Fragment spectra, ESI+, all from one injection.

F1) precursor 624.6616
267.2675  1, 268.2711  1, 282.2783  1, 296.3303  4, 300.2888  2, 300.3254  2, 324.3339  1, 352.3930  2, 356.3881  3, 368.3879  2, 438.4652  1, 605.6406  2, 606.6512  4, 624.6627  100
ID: Reads as inorganic or metal-containing ion. This scan alone may not settle the call. tR 4069 s.

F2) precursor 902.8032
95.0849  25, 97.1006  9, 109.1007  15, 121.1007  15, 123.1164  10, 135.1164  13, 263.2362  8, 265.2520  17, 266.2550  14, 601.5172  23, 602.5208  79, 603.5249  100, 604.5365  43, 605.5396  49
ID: By mass alone: 135.1164 C10H15+, 123.1164 C9H15+, 121.1007 C9H13+, 109.1007 C8H13+, 97.1006 C7H13+, 95.0849 C7H11+. tR 4294 s.

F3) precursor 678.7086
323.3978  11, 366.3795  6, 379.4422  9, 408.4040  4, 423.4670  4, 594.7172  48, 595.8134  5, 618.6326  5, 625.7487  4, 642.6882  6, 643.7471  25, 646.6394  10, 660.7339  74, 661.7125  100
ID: Reads as inorganic or metal-containing ion. This scan alone may not settle the call. tR 4151 s.

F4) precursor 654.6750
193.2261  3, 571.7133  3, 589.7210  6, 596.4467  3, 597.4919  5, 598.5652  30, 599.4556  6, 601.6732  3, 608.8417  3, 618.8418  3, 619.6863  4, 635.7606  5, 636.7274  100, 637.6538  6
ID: Reads as inorganic or metal-containing ion. tR 4039 s.

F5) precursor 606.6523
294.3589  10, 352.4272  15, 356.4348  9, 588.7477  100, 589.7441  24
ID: Reads as inorganic or metal-containing ion. This scan alone may not settle the call. tR 4262 s.

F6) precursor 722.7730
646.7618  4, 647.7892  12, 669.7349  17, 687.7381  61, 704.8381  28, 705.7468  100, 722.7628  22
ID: Mass differences fit NH3 to 705.7468, H2O + NH3 to 687.7381. tR 4240 s.

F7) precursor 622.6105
103.0385  6 [C4H7O3+], 118.0494  2 [C4H8NO3+], 267.2675  4 [C18H35O+], 282.3148  35 [C19H40N+], 283.3181  4, 296.3304  3 [C20H42N+], 298.3096  2 [C19H40NO+], 323.3303  4 [C22H43O+], 324.3253  4 [C21H42NO+], 370.3306  16 [C22H44NO3+], 371.3340  2, 604.5833  3, 604.6567  2, 622.6105  100 [precursor]
ID: Best ion formula, uncertain: C40H80NO3+. This scan alone may not settle the call. tR 4190 s.

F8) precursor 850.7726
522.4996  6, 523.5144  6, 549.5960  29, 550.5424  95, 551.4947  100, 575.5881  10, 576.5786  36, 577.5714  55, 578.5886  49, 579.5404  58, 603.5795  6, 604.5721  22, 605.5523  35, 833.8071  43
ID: The ion is C53H102NO6+. What was isolated is the M+2 isotope of that ion. tR 4284 s.

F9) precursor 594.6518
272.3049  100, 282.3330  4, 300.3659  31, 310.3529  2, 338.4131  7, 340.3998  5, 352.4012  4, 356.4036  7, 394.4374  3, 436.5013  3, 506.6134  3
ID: The ion is C40H84NO+. This scan alone may not settle the call. Some main peaks are unassigned, so the spectrum may be mixed. tR 4447 s.

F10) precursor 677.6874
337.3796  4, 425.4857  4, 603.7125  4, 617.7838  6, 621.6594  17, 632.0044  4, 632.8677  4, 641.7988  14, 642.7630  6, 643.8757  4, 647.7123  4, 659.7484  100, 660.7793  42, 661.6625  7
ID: Reads as inorganic or metal-containing ion. tR 4075 s.

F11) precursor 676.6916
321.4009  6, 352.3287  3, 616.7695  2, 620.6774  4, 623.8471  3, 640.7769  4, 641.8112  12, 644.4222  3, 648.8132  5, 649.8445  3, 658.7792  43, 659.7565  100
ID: Reads as inorganic or metal-containing ion. tR 4128 s.

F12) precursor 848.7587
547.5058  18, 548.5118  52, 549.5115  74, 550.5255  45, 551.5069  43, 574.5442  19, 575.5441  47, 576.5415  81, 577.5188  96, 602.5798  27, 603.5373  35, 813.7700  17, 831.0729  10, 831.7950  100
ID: Best ion formula, uncertain: C53H100NO6+. What was isolated is the M+2 isotope of that ion. tR 4244 s.

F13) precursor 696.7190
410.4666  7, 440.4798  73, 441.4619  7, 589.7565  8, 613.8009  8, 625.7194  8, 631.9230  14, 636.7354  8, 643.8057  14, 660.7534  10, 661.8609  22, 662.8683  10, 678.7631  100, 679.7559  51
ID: Reads as inorganic or metal-containing ion. tR 4129 s.

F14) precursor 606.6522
97.1006  1, 284.2941  33 [C18H38NO+], 285.2976  1, 300.3253  5 [C19H42NO+], 312.3250  2 [C20H42NO+], 326.3412  1, 340.3564  35 [C22H46NO+], 341.3593  1, 356.3878  4 [C23H50NO+], 606.6531  100 [precursor]
ID: Best ion formula, uncertain: C41H84NO+. tR 4191 s.
Ranked candidates for C41H83NO [M+H]+: CCCCCCCCCCCCCCCCCCCCCC(=O)NCCCCCCCCCCCCCCCCCCC (in silico): 7% | CCCCCCCCCCCCCCCCCCCCCCCNC(=O)CCCCCCCCCCCCCCCCC (in silico): 5% | other: 88%

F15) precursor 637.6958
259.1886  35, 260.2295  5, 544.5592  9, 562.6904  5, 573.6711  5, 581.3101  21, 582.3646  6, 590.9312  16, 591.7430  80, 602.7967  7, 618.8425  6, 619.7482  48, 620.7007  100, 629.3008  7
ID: Reads as inorganic or metal-containing ion. tR 4187 s.

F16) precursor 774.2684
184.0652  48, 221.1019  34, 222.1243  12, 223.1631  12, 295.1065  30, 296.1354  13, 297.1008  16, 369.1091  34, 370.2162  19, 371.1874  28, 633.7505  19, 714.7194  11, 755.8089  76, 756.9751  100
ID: Reads as siloxane background ion. This scan alone may not settle the call. tR 3992 s.

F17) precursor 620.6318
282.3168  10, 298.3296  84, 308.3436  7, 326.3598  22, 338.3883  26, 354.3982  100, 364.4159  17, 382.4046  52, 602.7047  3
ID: The ion is C41H82NO2+. This scan alone may not settle the call. Some main peaks are unassigned, so the spectrum may be mixed. tR 4298 s.

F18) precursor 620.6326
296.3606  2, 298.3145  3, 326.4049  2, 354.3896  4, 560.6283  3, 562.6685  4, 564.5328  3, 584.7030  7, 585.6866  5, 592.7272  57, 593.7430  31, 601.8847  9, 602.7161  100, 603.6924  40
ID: Reads as inorganic or metal-containing ion. tR 3987 s.

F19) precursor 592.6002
95.0850  13 [C7H11+], 97.1006  5 [C7H13+], 109.1007  7 [C8H13+], 270.2782  85 [C17H36NO+], 282.3147  8 [C19H40N+], 298.3093  95 [C19H40NO+], 310.3457  26 [C21H44N+], 312.3242  4 [C20H42NO+], 326.3408  97 [C21H44NO+], 336.3610  5 [C23H46N+], 338.3769  46 [C23H48N+], 354.3720  100 [C23H48NO+], 382.4031  17 [C25H52NO+], 574.6289  9
ID: Best ion formula, uncertain: C39H78NO2+. tR 4245 s.

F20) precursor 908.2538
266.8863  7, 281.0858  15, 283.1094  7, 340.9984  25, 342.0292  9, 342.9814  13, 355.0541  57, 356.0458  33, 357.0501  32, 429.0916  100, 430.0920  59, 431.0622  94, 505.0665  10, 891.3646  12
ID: Reads as siloxane background ion. This scan alone may not settle the call. tR 4047 s.

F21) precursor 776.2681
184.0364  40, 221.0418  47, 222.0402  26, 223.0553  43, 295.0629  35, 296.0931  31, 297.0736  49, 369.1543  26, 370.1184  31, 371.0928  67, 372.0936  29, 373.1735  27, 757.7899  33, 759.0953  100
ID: Reads as siloxane background ion. This scan alone may not settle the call. tR 3979 s.

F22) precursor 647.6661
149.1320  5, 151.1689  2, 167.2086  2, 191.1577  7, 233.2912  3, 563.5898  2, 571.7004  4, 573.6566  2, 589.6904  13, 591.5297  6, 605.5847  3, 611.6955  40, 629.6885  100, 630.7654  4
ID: Best ion formula, uncertain: C44H87O2+. This scan alone may not settle the call. Some main peaks are unassigned, so the spectrum may be mixed. tR 4118 s.

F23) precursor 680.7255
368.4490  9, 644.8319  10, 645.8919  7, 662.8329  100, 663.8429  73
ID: Reads as inorganic or metal-containing ion. tR 4077 s.

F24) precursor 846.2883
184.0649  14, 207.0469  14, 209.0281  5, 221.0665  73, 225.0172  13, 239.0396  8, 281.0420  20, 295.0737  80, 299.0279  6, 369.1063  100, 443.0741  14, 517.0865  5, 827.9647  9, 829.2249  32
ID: Reads as siloxane background ion. This scan alone may not settle the call. tR 4047 s.

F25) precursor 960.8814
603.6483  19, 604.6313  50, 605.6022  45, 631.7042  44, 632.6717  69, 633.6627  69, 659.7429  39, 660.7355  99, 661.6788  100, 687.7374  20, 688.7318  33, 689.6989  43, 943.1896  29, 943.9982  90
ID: Best ion formula, uncertain: C61H116NO6+. What was isolated is the M+2 isotope of that ion. tR 4405 s.

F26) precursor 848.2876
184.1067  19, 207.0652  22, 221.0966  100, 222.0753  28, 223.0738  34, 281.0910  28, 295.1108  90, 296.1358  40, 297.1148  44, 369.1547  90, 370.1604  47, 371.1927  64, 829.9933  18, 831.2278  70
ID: Reads as siloxane background ion. This scan alone may not settle the call. tR 4048 s.

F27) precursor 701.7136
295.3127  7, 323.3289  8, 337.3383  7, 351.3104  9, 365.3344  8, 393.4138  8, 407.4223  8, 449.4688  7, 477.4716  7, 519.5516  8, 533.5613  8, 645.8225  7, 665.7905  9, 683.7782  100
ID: Best ion formula, uncertain: C48H93O2+. This scan alone may not settle the call. Some main peaks are unassigned, so the spectrum may be mixed. tR 4201 s.

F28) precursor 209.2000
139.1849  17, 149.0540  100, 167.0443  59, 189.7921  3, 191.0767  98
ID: The ion is C13H25N2+. This scan alone may not settle the call. Some main peaks are unassigned, so the spectrum may be mixed. tR 4433 s.

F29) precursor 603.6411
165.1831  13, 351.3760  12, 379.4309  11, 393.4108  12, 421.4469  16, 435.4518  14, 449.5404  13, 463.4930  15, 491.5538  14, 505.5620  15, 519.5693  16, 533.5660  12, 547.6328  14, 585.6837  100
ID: Best ion formula, uncertain: C42H83O+. This scan alone may not settle the call. tR 4224 s.

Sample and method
Source: Homo sapiens
Mass spectrometer: LTQ Orbitrap Velos
Sample metadata: time: 24 h; method: lipidomics, positive mode, HSS T3 column, LTQ Orbitrap Velos; material: primary human microvascular endothelial cells; extract: MPLEx chloroform phase (lipids); treatment: icMERS-CoV infection
Data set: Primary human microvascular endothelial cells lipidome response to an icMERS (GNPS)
